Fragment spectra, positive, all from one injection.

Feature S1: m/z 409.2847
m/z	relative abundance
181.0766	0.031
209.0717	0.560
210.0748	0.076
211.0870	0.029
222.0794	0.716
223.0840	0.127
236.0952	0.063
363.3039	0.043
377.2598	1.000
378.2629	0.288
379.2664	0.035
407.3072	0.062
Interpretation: Mass differences fit CH4O to 377.2598. Ion C26H37N2O2+, likely [M+H]+ of C26H36N2O2; structure open. Estimated probability 0.72. Retention time: 39.9 min.

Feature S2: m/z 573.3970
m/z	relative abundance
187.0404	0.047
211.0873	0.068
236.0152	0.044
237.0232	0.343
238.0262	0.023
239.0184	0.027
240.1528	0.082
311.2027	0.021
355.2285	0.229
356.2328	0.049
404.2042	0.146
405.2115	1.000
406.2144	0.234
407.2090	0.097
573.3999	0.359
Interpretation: Ion formula probably C30H62NaO4S2+. Estimated probability 0.63. Retention time: 40.0 min.

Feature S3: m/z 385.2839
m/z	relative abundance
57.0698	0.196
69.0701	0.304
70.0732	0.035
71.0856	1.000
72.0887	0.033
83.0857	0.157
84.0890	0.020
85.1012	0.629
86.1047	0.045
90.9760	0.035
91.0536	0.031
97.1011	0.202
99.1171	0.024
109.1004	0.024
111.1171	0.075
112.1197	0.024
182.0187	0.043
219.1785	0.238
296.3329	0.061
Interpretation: Fragments with one fitting formula: 85.1012 C6H13+, 71.0856 C5H11+, 69.0701 C5H9+. Ranked ion formulas (unconfirmed): C24H37N2O2+ 0.44. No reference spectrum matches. Retention time: 39.8 min.

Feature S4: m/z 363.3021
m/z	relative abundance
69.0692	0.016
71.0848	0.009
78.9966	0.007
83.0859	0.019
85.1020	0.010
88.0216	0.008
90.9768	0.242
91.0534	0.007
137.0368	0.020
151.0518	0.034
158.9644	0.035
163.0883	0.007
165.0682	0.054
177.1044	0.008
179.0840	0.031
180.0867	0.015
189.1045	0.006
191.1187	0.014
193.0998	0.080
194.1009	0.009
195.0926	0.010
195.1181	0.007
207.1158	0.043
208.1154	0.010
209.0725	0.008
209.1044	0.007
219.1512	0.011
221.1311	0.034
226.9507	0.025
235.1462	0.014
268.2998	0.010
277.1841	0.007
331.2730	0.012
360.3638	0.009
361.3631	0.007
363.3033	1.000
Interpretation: Fragments with one fitting formula: 83.0859 C6H11+, 69.0692 C5H9+. Formula: undetermined. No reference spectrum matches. Retention time: 40.0 min.

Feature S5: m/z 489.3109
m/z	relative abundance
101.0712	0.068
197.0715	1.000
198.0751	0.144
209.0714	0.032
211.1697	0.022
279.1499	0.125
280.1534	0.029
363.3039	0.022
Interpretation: Ion formula probably C31H41N2O3+. Estimated probability 0.61. Retention time: 39.9 min.

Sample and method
Organism: Pseudomonas aurantiaca
Mass spectrometer: maXis
Preparation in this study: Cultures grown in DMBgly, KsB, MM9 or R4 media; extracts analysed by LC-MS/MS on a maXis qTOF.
Sample metadata: strain: PB-St2
Title: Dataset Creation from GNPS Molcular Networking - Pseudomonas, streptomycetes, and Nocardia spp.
Keywords: paired omics, Pseudomonas, Nocardia, Streptomycetes
